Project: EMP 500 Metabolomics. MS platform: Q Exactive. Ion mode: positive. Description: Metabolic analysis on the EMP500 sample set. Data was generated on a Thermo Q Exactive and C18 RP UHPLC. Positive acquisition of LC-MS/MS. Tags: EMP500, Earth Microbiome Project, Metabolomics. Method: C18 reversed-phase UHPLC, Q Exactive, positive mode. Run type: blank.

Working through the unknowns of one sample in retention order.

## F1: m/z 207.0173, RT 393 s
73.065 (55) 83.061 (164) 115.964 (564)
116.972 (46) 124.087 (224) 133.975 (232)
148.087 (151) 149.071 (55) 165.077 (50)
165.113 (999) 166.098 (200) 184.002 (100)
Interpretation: Likely inorganic or metal-containing ion. A better scan would help confirm this.

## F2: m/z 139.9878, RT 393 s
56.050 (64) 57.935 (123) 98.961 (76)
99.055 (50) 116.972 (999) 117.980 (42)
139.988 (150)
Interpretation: Likely inorganic or metal-containing ion. A better scan would help confirm this.

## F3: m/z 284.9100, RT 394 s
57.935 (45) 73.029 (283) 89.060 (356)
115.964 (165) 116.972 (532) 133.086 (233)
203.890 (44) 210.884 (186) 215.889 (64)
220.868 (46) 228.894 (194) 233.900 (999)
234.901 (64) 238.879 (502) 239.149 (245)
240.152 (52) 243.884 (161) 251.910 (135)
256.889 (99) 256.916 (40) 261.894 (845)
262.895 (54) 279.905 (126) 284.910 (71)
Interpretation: Likely inorganic or metal-containing ion.

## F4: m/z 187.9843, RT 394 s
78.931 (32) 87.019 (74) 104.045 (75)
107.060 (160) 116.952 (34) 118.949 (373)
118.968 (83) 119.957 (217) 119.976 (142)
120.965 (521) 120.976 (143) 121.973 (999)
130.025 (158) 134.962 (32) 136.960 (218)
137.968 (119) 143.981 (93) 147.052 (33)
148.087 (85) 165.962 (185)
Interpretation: Likely inorganic or metal-containing ion.

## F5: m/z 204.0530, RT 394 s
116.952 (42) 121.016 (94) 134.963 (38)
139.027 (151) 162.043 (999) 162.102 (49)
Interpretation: C8H11KN3O+; most likely C8H11N3O as [M+K]+. No structure assigned. Class: Organonitrogen compounds. Another ion of the same compound would help confirm this.
Peak formulas, by exact mass: 121.016 C4H6KN2+ (C4H5NO lost) | 139.027 C4H8KN2O+ (C4H3N lost) | 162.043 C6H9KN3+ (C2H2O lost)

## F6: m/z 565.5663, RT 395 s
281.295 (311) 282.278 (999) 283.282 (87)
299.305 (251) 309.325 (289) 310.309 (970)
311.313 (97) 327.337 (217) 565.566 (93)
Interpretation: Likely N-[2-(hexadecanoylamino)ethyl]octadecanamide, CCCCCCCCCCCCCCCCCC(=O)NCCNC(=O)CCCCCCCCCCCCCCC or a close isomer (C36H72N2O2, [M+H]+). Class: Fatty Acyls.
Candidates for C36H72N2O2 [M+H]+, with the chance of each: N-[2-(hexadecanoylamino)ethyl]octadecanamide, CCCCCCCCCCCCCCCCCC(=O)NCCNC(=O)CCCCCCCCCCCCCCC: 73% | something else: 27%
Peak formulas, by exact mass: 281.295 C18H37N2+ | 282.278 C18H36NO+ | 299.305 C18H39N2O+ | 309.325 C20H41N2+ | 327.337 C20H43N2O+ | 565.566 C36H73N2O2+ precursor

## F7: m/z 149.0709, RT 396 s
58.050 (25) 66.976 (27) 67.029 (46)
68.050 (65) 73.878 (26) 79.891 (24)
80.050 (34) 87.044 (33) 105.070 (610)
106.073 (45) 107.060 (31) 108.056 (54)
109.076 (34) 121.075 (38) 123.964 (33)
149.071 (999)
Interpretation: Ion formula probably C8H9N2O+.

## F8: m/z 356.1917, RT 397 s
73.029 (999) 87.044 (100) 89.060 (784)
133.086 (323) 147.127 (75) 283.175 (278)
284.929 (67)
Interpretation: C14H30NO9+; most likely C14H26O9 as [M+NH4]+. No structure assigned.
Candidates for C14H26O9 [M+NH4]+, with the chance of each: O=C(O)CCOCCOCCOCCOCCOCCC(=O)O: 34% | O=COCCOCCOCCOCCOCCOCCOC=O (in silico): 6% | something else: 60%
Peak formulas, by exact mass: 73.029 C3H5O2+ | 87.044 C4H7O2+ | 89.060 C4H9O2+ | 283.175 C12H27O7+ (C2H3NO2 lost)

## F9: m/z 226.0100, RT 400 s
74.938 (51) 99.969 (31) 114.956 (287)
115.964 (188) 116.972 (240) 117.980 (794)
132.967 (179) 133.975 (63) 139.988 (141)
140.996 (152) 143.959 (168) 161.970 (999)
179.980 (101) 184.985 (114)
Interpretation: Likely inorganic or metal-containing ion.

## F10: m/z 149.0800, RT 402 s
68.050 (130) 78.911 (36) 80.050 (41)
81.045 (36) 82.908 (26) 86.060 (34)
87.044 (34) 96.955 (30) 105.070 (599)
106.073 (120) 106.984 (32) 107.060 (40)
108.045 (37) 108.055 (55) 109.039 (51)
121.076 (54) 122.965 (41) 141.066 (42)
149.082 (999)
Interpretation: Small ions: 107.060 C6H7N2+, 87.044 C4H7O2+, 86.060 C4H8NO+, 81.045 C4H5N2+, 80.050 C5H6N+, 68.050 C4H6N+.

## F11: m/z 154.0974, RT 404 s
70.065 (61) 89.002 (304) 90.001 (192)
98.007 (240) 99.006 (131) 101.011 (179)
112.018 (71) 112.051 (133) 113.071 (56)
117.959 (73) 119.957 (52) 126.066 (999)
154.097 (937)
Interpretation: C7H12N3O+; most likely C7H11N3O as [M+H]+. No structure assigned.
Peak formulas, by exact mass: 70.065 C4H8N+ (C3H4N2O lost) | 112.051 C4H6N3O+ (C3H6 lost) | 113.071 C5H9N2O+ (C2H3N lost) | 126.066 C5H8N3O+ (C2H4 lost) | 154.097 C7H12N3O+ precursor

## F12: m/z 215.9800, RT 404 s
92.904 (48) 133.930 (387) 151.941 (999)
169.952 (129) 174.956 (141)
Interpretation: Likely inorganic or metal-containing ion.

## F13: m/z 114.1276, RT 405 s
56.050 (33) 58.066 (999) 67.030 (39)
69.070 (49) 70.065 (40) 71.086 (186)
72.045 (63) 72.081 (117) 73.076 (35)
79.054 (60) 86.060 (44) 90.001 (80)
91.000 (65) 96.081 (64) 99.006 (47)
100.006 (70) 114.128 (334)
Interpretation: C7H16N+; most likely C7H15N as [M+H]+. No structure assigned.
Peak formulas, by exact mass: 58.066 C3H8N+ (C4H8 lost) | 69.070 C5H9+ (C2H7N lost) | 71.086 C5H11+ (C2H5N lost) | 72.081 C4H10N+ (C3H6 lost) | 114.128 C7H16N+ precursor

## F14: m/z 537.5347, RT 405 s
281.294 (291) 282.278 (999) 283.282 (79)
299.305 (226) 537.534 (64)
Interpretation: Tentatively N-[2-(hexadecanoylamino)ethyl]hexadecanamide, CCCCCCCCCCCCCCCC(=O)NCCNC(=O)CCCCCCCCCCCCCCC or a related isomer (C34H68N2O2, [M+H]+). Class: Fatty Acyls.
Candidates for C34H68N2O2 [M+H]+, with the chance of each: N-[2-(hexadecanoylamino)ethyl]hexadecanamide, CCCCCCCCCCCCCCCC(=O)NCCNC(=O)CCCCCCCCCCCCCCC: 68% | something else: 32%
Peak formulas, by exact mass: 281.294 C18H37N2+ | 282.278 C18H36NO+ | 299.305 C18H39N2O+ | 537.534 C34H69N2O2+ precursor

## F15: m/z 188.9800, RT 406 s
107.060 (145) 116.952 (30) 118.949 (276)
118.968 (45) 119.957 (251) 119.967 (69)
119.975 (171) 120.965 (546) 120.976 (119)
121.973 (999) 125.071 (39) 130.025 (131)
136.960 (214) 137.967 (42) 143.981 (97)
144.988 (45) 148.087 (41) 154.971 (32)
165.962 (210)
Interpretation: Likely inorganic or metal-containing ion.

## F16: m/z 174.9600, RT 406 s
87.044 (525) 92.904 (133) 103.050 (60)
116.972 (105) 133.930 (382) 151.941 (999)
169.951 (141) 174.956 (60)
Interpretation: Likely inorganic or metal-containing ion.
